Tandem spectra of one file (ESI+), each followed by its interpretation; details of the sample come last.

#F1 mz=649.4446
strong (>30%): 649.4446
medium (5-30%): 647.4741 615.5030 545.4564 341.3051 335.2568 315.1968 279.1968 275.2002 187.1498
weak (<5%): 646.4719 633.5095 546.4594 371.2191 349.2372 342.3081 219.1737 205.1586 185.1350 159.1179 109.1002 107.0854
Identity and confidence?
By mass alone: 107.0854 C8H11+. Eluted at 10.1 min.

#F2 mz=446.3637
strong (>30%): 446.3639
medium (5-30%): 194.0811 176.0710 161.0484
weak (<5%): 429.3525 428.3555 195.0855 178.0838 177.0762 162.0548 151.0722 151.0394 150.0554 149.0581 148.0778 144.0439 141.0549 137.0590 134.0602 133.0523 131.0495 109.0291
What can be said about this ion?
Likely formula C28H47NO3 ([M+H]+, ion C28H48NO3+). This scan alone may not settle the call. (p = 0.72). Eluted at 9.5 min.
Fragment ions: 109.0291: C6H5O2+; 131.0495: C9H7O+; 134.0602: C8H8NO+; 137.0590: C8H9O2+; 141.0549: C7H9O3+; 144.0439: C9H6NO+; 150.0554: C8H8NO2+; 151.0394: C8H7O3+; 162.0548: C9H8NO2+; 176.0710: C10H10NO2+; 194.0811: C10H12NO3+; 446.3639: C28H48NO3+ (precursor)

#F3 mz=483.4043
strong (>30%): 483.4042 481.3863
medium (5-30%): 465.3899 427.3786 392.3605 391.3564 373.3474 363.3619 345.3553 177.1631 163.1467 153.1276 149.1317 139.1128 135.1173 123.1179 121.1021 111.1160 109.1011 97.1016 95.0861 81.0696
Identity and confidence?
Ion formula probably C29H55O5+. This scan alone may not settle the call. (p = 0.72). Eluted at 9.2 min.
Structure candidates for C29H54O5 [M+H]+, most likely first: O=C1CCCCCCCCCCCCCCCCCCCCCCCCC(=O)OC(CO)CO1 (in silico): 10%; none of these: 90%
Fragment ions: 81.0696: C6H9+; 95.0861: C7H11+; 97.1016: C7H13+; 109.1011: C8H13+; 111.1160: C8H15+; 121.1021: C9H13+; 123.1179: C9H15+; 135.1173: C10H15+; 139.1128: C9H15O+; 153.1276: C10H17O+; 177.1631: C13H21+; 363.3619: C25H47O+ (C4H8O4 lost); 373.3474: C26H45O+ (C3H10O4 lost); 391.3564: C26H47O2+ (C3H8O3 lost); 427.3786: C26H51O4+ (C3H4O lost); 483.4042: C29H55O5+ (precursor)

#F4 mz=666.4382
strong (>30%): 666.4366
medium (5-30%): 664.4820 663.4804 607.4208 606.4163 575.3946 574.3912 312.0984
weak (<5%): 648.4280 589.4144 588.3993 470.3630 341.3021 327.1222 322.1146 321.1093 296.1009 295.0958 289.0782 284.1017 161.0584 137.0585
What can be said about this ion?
Losses from the precursor: H2O to 648.4280, C2H4O2 to 606.4163. Eluted at 9.6 min.

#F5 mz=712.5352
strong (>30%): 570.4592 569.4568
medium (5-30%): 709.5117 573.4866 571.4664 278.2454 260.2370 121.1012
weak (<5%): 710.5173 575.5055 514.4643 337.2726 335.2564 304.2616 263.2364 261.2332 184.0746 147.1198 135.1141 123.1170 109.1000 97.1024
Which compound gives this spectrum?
A weak lead: HexCer 34:3;O3, C40H73NO9, [M+H]+. (p = 0.69). Eluted at 9.6 min.
Fragment ions: 121.1012: C9H13+; 260.2370: C18H30N+; 569.4568: C37H61O4+ (C3H13NO5 lost); 573.4866: C37H65O4+ (C3H9NO5 lost); 575.5055: C37H67O4+ (C3H7NO5 lost)

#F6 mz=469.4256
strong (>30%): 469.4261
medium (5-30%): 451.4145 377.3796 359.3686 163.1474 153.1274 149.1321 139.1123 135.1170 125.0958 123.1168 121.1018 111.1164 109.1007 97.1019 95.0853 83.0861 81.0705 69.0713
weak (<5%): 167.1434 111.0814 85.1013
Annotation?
A weak lead: MG 26:1, C29H56O4, [M+H]+. (p = 0.60). Eluted at 9.6 min.
Fragment ions: 81.0705: C6H9+; 83.0861: C6H11+; 85.1013: C6H13+; 95.0853: C7H11+; 97.1019: C7H13+; 109.1007: C8H13+; 111.0814: C7H11O+; 111.1164: C8H15+; 121.1018: C9H13+; 123.1168: C9H15+; 125.0958: C8H13O+; 135.1170: C10H15+; 139.1123: C9H15O+; 149.1321: C11H17+; 153.1274: C10H17O+; 163.1474: C12H19+; 167.1434: C11H19O+; 359.3686: C26H47+ (C3H10O4 lost); 377.3796: C26H49O+ (C3H8O3 lost); 451.4145: C29H55O3+ (H2O lost); 469.4261: C29H57O4+ (precursor)

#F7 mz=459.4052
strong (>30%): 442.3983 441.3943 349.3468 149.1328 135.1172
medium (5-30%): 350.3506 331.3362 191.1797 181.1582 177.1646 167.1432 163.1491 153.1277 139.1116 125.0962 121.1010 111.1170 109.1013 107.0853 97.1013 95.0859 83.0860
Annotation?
A weak lead: MG 24:0;O, C27H54O5, [M+H]+. (p = 0.68). Eluted at 9.1 min.
Fragment ions: 83.0860: C6H11+; 95.0859: C7H11+; 97.1013: C7H13+; 107.0853: C8H11+; 109.1013: C8H13+; 111.1170: C8H15+; 121.1010: C9H13+; 125.0962: C8H13O+; 135.1172: C10H15+; 139.1116: C9H15O+; 149.1328: C11H17+; 153.1277: C10H17O+; 163.1491: C12H19+; 167.1432: C11H19O+; 177.1646: C13H21+; 181.1582: C12H21O+; 191.1797: C14H23+; 331.3362: C24H43+ (C3H12O5 lost); 349.3468: C24H45O+ (C3H10O4 lost); 441.3943: C27H53O4+ (H2O lost)

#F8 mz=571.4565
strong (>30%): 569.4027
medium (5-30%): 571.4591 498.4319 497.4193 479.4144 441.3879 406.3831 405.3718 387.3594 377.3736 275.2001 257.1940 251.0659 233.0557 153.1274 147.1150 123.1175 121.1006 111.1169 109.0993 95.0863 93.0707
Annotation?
By mass alone: 153.1274 C10H17O+, 123.1175 C9H15+, 111.1169 C8H15+. Eluted at 9.3 min.

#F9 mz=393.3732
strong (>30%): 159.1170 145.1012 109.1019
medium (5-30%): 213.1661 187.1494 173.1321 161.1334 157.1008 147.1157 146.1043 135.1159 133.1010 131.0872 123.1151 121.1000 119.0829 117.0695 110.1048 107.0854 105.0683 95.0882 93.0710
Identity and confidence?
Ion formula probably C26H49O2+. This ion alone may not settle the call. (p = 0.63). Eluted at 9.8 min.
Fragment ions: 93.0710: C7H9+; 107.0854: C8H11+; 109.1019: C8H13+; 117.0695: C9H9+; 133.1010: C10H13+; 145.1012: C11H13+; 159.1170: C12H15+; 161.1334: C12H17+; 173.1321: C13H17+

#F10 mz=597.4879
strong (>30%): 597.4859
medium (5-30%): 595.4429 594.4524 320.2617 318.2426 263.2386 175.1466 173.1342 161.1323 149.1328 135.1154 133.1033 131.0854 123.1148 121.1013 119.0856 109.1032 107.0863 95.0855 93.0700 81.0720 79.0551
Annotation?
Ion formula probably C39H65O4+. Eluted at 10.1 min.

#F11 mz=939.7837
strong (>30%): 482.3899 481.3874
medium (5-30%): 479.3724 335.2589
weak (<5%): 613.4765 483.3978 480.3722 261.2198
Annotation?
A weak lead: MG 24:0;O, C27H54O5, [2M+Na]+. This ion alone may not settle the call. (p = 0.64). Eluted at 9.2 min.
Fragment ions: 335.2589: C21H35O3+; 481.3874: C27H54NaO5+

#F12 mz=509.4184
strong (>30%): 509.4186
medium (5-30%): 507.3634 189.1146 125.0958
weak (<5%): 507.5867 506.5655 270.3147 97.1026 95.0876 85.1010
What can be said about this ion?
Ion formula C29H58NaO5+; adduct and structure open. This ion alone may not settle the call. Eluted at 9.6 min.

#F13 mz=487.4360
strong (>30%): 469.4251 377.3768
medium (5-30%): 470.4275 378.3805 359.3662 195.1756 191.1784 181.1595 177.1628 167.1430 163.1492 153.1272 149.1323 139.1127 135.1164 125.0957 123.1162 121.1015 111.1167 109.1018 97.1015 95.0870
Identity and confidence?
Probably MG 26:0;O, C29H58O5, as [M+H]+. (p = 0.80). Eluted at 9.7 min.
Fragment ions: 97.1015: C7H13+; 109.1018: C8H13+; 111.1167: C8H15+; 121.1015: C9H13+; 123.1162: C9H15+; 125.0957: C8H13O+; 135.1164: C10H15+; 139.1127: C9H15O+; 149.1323: C11H17+; 153.1272: C10H17O+; 163.1492: C12H19+; 167.1430: C11H19O+; 181.1595: C12H21O+; 195.1756: C13H23O+; 469.4251: C29H57O4+ (H2O lost)

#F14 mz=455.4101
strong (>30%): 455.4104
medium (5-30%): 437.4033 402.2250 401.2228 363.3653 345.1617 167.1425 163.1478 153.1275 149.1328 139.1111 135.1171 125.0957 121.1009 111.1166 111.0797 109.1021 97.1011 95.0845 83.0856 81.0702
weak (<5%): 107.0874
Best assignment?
Ion formula probably C28H55O4+. (p = 0.54). Eluted at 9.3 min.
Fragment ions: 81.0702: C6H9+; 83.0856: C6H11+; 97.1011: C7H13+; 109.1021: C8H13+; 111.0797: C7H11O+; 111.1166: C8H15+; 121.1009: C9H13+; 125.0957: C8H13O+; 135.1171: C10H15+; 139.1111: C9H15O+; 149.1328: C11H17+; 153.1275: C10H17O+; 163.1478: C12H19+; 167.1425: C11H19O+; 455.4104: C28H55O4+ (precursor)

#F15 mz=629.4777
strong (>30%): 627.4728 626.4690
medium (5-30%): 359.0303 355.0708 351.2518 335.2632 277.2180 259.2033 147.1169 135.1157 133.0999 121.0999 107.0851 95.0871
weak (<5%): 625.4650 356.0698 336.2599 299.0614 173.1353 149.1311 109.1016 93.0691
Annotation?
Ion formula probably C39H65O6+. Some main peaks are unassigned, so the spectrum may be mixed. Eluted at 9.5 min.

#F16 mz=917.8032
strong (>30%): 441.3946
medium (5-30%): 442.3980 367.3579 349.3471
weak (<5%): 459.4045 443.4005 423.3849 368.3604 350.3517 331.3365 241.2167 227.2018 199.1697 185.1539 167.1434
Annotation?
Ion formula probably C54H109O10+. This ion alone may not settle the call. (p = 0.88). Eluted at 9.1 min.
Fragment ions: 331.3365: C24H43+; 349.3471: C24H45O+; 367.3579: C24H47O2+; 441.3946: C27H53O4+

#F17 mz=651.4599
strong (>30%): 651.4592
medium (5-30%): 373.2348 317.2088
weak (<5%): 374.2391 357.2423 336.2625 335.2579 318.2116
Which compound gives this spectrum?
Likely formula C39H64O6 ([M+Na]+, ion C39H64NaO6+). (p = 0.75). Eluted at 10.3 min.
Fragment ions: 317.2088: C18H30NaO3+; 335.2579: C21H35O3+; 357.2423: C23H33O3+; 373.2348: C21H34NaO4+; 651.4592: C39H64NaO6+ (precursor)

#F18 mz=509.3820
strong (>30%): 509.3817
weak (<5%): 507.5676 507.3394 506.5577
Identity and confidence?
Ion formula C28H54NaO6+; adduct and structure open. This ion alone may not settle the call. Eluted at 9.1 min.

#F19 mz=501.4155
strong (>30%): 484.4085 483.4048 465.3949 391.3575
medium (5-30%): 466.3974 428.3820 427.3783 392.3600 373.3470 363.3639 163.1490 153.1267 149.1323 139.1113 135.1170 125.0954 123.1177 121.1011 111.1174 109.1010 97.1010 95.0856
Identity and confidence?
A weak lead: MG 26:1;O2, C29H56O6, [M+H]+. (p = 0.64). Eluted at 9.4 min.
Fragment ions: 95.0856: C7H11+; 97.1010: C7H13+; 109.1010: C8H13+; 111.1174: C8H15+; 121.1011: C9H13+; 123.1177: C9H15+; 125.0954: C8H13O+; 135.1170: C10H15+; 139.1113: C9H15O+; 149.1323: C11H17+; 153.1267: C10H17O+; 163.1490: C12H19+; 363.3639: C25H47O+ (C4H10O5 lost); 373.3470: C26H45O+ (C3H12O5 lost); 391.3575: C26H47O2+ (C3H10O4 lost); 427.3783: C26H51O4+ (C3H6O2 lost); 465.3949: C29H53O4+ (2 H2O lost); 483.4048: C29H55O5+ (H2O lost)

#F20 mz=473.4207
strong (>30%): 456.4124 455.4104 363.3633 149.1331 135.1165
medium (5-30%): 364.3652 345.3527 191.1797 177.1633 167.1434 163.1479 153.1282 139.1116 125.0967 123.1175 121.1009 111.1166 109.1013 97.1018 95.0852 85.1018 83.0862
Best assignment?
A weak lead: MG 25:0;O, C28H56O5, [M+H]+. (p = 0.63). Eluted at 9.4 min.
Fragment ions: 83.0862: C6H11+; 85.1018: C6H13+; 95.0852: C7H11+; 97.1018: C7H13+; 109.1013: C8H13+; 111.1166: C8H15+; 121.1009: C9H13+; 123.1175: C9H15+; 125.0967: C8H13O+; 135.1165: C10H15+; 139.1116: C9H15O+; 149.1331: C11H17+; 153.1282: C10H17O+; 163.1479: C12H19+; 167.1434: C11H19O+; 177.1633: C13H21+; 191.1797: C14H23+; 345.3527: C25H45+ (C3H12O5 lost); 363.3633: C25H47O+ (C3H10O4 lost); 455.4104: C28H55O4+ (H2O lost)

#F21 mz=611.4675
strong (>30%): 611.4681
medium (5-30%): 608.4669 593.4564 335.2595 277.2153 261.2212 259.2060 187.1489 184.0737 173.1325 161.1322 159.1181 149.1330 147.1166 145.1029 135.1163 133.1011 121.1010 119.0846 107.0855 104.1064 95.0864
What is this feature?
Losses from the precursor: H2O to 593.4564. By mass alone: 173.1325 C13H17+, 161.1322 C12H17+, 149.1330 C11H17+, 147.1166 C11H15+, 133.1011 C10H13+, 121.1010 C9H13+, 107.0855 C8H11+. Eluted at 10.3 min.

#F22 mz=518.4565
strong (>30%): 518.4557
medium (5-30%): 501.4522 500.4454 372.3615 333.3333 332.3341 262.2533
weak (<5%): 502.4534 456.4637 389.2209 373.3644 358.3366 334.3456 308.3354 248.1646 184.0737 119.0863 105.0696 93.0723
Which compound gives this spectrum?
Losses from the precursor: H2O to 500.4454. By mass alone: 119.0863 C9H11+, 105.0696 C8H9+. Eluted at 10.2 min.

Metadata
Source given for the study: food metagenome
Instrument: maXis
Sample metadata: material: black chia seeds
Data set: GFOP - subsets - Qemistree
MassIVE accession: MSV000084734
